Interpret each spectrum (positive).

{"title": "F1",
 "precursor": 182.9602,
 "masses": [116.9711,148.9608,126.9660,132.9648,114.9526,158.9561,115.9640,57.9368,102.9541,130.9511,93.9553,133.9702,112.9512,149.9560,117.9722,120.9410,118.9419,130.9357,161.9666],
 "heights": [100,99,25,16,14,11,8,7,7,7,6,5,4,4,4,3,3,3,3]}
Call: Likely inorganic or metal-containing ion. (p = 0.80). tR 792 s.

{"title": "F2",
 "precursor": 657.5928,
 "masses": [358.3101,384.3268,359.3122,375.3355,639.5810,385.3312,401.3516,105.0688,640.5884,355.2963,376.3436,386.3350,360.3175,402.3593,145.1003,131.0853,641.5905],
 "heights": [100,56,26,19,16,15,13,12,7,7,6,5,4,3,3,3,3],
 "ann": ["C24H40NO+","C26H42NO+","","C24H43N2O+","C42H75N2O2+ loss of H2O","","C26H45N2O+","C8H9+","","","","","","","","",""]}
Call: Best ion formula, uncertain: C42H77N2O3+. (p = 0.61). tR 632 s.

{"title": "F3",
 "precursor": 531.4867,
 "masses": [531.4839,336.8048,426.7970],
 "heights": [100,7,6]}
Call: Ion formula C32H64N2NaO2+; adduct and structure open. Another ion of the same compound would help confirm this. tR 672 s.

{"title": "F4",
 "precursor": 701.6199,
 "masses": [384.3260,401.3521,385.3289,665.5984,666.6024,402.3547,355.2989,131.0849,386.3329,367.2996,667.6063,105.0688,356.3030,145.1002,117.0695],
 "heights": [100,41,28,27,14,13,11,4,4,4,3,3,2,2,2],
 "ann": ["C26H42NO+","C26H45N2O+","","C44H77N2O2+ loss of 2 H2O","","","C25H39O+","C10H11+","","","","","","",""]}
Call: Best ion formula, uncertain: C44H81N2O4+. (p = 0.67). tR 575 s.
Candidates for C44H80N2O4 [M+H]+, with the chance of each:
0.28 CCCCCCC(O)CCCCCCCCCCC(=O)NCc1cccc(CNC(=O)CCCCCCCCCCC(O)CCCCCC)c1
0.17 CCCCCCC(O)CCCCCCCCCCC(=O)NCc1ccc(CNC(=O)CCCCCCCCCCC(O)CCCCCC)cc1
0.03 CCCCCCCC(O)CCCCCCCCCC(=O)NCc1cccc(CNC(=O)CCCCCCCCCC(O)CCCCCCC)c1
0.52 something else

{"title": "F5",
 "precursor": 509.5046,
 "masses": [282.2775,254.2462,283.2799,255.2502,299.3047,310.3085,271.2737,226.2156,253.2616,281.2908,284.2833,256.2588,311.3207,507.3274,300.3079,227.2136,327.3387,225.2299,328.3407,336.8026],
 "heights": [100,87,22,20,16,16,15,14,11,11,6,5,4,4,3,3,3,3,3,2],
 "ann": ["C18H36NO+","C16H32NO+","","","C18H39N2O+","C20H40NO+","C16H35N2O+","C14H28NO+","C16H33N2+","","","","","","","","","","",""]}
Call: [M+H]+ of C32H64N2O2; a weak lead is N-[2-(tetradecanoylamino)ethyl]hexadecanamide, CCCCCCCCCCCCCCCC(=O)NCCNC(=O)CCCCCCCCCCCCC or something close to it. (p = 0.50). tR 670 s.
Candidates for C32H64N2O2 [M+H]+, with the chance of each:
0.50 N-[2-(tetradecanoylamino)ethyl]hexadecanamide, CCCCCCCCCCCCCCCC(=O)NCCNC(=O)CCCCCCCCCCCCC
0.50 something else

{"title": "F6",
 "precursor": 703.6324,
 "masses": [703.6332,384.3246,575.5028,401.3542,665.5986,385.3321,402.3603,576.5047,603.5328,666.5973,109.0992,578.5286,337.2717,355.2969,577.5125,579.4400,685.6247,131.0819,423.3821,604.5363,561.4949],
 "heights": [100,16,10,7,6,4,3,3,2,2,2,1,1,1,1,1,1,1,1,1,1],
 "ann": ["C44H83N2O4+ (precursor)","C26H42NO+","C37H67O4+","C26H45N2O+","","C23H45O4+","","","C39H71O4+","","","","C21H37O3+","","C37H69O4+","","C44H81N2O3+ loss of H2O","C5H11N2O2+","C27H51O3+","","C35H65N2O3+"]}
Call: [M+H]+ of C44H82N2O4; a weak lead is CCCCCCCCC=CCCCCCCCC(=O)OCC(CN1CCN(C)CC1)OC(=O)CCCCCCCC=CCCCCCCCC or something close to it. A better scan would help confirm this. (p = 0.63). tR 578 s.
Candidates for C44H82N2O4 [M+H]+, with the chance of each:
0.63 CCCCCCCCC=CCCCCCCCC(=O)OCC(CN1CCN(C)CC1)OC(=O)CCCCCCCC=CCCCCCCCC
0.37 something else

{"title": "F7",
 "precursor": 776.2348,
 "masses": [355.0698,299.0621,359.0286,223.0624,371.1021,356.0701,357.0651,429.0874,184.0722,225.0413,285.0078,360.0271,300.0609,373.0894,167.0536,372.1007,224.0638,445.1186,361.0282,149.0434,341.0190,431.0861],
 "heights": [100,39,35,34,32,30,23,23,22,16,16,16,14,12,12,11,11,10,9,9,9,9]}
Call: Likely siloxane background ion. (p = 0.95). tR 629 s.

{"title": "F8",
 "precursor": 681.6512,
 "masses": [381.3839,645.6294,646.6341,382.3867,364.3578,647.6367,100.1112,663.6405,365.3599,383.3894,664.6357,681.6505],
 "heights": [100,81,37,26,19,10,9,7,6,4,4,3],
 "ann": ["C24H49N2O+","C42H81N2O2+ loss of 2 H2O","","","C24H46NO+","","C6H14N+","C42H83N2O3+ loss of H2O","","","","C42H85N2O4+ (precursor)"]}
Call: [M+H]+ of C42H84N2O4; a weak lead is CCCCCCC(O)CCCCCCCCCCC(=O)NCCCCCCNC(=O)CCCCCCCCCCC(O)CCCCCC or something close to it. (p = 0.51). tR 578 s.
Candidates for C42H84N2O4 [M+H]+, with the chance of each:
0.51 CCCCCCC(O)CCCCCCCCCCC(=O)NCCCCCCNC(=O)CCCCCCCCCCC(O)CCCCCC
0.04 CCCCCCCCC(O)CCCCCCCCC(=O)NCCCCCCNC(=O)CCCCCCCCC(O)CCCCCCCC
0.45 something else

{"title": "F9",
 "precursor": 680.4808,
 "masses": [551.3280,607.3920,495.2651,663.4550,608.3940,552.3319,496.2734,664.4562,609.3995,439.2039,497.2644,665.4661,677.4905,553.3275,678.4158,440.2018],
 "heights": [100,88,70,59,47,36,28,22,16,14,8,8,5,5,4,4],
 "ann": ["C34H48O4P+","C38H56O4P+ loss of C4H11N","C30H40O4P+","C42H64O4P+ loss of NH3","","","","","","C26H32O4P+","","","","","","C25H31NO4P+"]}
Call: [M+NH4]+ of C42H63O4P, probably Tris(2,4-di-tert-butylphenyl)phosphate, CC(C)(C)c1ccc(OP(=O)(Oc2ccc(C(C)(C)C)cc2C(C)(C)C)Oc2ccc(C(C)(C)C)cc2C(C)(C)C)c(C(C)(C)C)c1. (p = 0.80). tR 709 s.
Candidates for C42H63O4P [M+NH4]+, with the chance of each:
0.80 Tris(2,4-di-tert-butylphenyl)phosphate, CC(C)(C)c1ccc(OP(=O)(Oc2ccc(C(C)(C)C)cc2C(C)(C)C)Oc2ccc(C(C)(C)C)cc2C(C)(C)C)c(C(C)(C)C)c1
0.20 something else

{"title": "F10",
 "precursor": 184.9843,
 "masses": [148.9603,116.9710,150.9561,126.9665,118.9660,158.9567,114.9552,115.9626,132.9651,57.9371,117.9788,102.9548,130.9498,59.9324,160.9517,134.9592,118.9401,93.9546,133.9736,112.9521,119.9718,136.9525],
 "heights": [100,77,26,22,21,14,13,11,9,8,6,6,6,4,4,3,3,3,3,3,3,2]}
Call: Likely inorganic or metal-containing ion. (p = 0.80). tR 794 s.

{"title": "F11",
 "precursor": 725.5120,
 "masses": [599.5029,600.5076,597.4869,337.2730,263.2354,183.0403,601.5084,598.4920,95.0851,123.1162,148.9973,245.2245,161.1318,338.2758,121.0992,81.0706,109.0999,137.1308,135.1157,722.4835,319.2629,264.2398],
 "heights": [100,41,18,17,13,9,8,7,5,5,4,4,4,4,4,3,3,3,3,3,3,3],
 "ann": ["","","","C21H37O3+","C18H31O+","C5H12O5P+","","","C7H11+","C9H15+","","","","","","","","","","","",""]}
Call: Likely formula C41H73O8P ([M+H]+, ion C41H74O8P+). (p = 0.98). tR 650 s.
Candidates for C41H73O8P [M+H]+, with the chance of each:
0.30 CCCCCC=CCC=CCCCCCCCC(=O)OCC(COP(=O)(O)OCC)OC(=O)CCCCCCCC=CCC=CCCCCC
0.09 CCC=CCC=CCC=CCCCCCCCCCC(=O)OC(COC(=O)CCCCCCCC=CCCCCCC)COP(=O)(O)OCC
0.61 something else

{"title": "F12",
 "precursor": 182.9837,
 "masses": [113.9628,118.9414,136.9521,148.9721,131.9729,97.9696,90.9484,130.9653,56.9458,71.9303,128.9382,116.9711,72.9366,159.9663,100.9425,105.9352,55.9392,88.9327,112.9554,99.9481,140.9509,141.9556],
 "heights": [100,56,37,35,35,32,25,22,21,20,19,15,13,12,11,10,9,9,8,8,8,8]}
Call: Likely inorganic or metal-containing ion. (p = 0.80). tR 806 s.

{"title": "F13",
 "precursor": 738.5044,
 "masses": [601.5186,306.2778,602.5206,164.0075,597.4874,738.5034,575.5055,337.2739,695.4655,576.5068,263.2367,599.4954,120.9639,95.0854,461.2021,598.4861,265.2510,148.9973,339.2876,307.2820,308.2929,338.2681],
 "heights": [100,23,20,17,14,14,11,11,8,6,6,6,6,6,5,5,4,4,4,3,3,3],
 "ann": ["C37H70NaO4+","","","C2H8NNaO4P+","","C39H74NNaO8P+ (precursor)","","","C37H69NaO8P+ loss of C2H5N","","C18H31O+","","","C7H11+","","","","","","","",""]}
Call: Likely formula C39H74NO8P ([M+Na]+, ion C39H74NNaO8P+). (p = 0.84). tR 589 s.

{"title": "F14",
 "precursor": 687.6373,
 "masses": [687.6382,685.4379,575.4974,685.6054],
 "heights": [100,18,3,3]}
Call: Ion formula C42H84N2NaO3+; adduct and structure open. Another ion of the same compound would help confirm this. tR 681 s.

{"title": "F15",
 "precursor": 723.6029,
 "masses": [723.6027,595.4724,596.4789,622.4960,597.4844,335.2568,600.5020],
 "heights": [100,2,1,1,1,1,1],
 "ann": ["C44H80N2NaO4+ (precursor)","C37H64NaO4+","","","","","C38H66NO4+"]}
Call: Likely formula C44H80N2O4 ([M+Na]+, ion C44H80N2NaO4+). Another ion of the same compound would help confirm this. (p = 0.71). tR 575 s.

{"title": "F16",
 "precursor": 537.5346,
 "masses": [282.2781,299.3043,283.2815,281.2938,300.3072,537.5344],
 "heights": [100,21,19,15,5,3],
 "ann": ["C18H36NO+","C18H39N2O+","","C18H37N2+","","C34H69N2O2+ (precursor)"]}
Call: [M+H]+ of C34H68N2O2; a weak lead is N-[2-(hexadecanoylamino)ethyl]hexadecanamide, CCCCCCCCCCCCCCCC(=O)NCCNC(=O)CCCCCCCCCCCCCCC or something close to it. (p = 0.68). tR 719 s.
Candidates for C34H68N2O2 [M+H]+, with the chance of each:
0.68 N-[2-(hexadecanoylamino)ethyl]hexadecanamide, CCCCCCCCCCCCCCCC(=O)NCCNC(=O)CCCCCCCCCCCCCCC
0.32 something else

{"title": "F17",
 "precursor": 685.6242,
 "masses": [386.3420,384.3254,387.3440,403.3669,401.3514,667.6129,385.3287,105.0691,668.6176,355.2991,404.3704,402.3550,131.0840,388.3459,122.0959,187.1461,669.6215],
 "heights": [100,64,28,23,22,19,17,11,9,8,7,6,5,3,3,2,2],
 "ann": ["C26H44NO+","C26H42NO+","","C26H47N2O+","C26H45N2O+","C44H79N2O2+ loss of H2O","","C8H9+","","C25H39O+","","","C10H11+","","","",""]}
Call: Best ion formula, uncertain: C44H81N2O3+. (p = 0.59). tR 665 s.
Candidates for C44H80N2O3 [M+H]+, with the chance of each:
0.26 CCCCCCCCCCCCCCCCCC(=O)NCc1cccc(CNC(=O)CCCCCCCCCCC(O)CCCCCC)c1
0.74 something else

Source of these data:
Mass spectrometer: maXis
Sample metadata: run type: blank; method: C18 UHPLC, positive mode, maXis Impact
Project: GFOP - Food - plate26 fruit/veg mixed
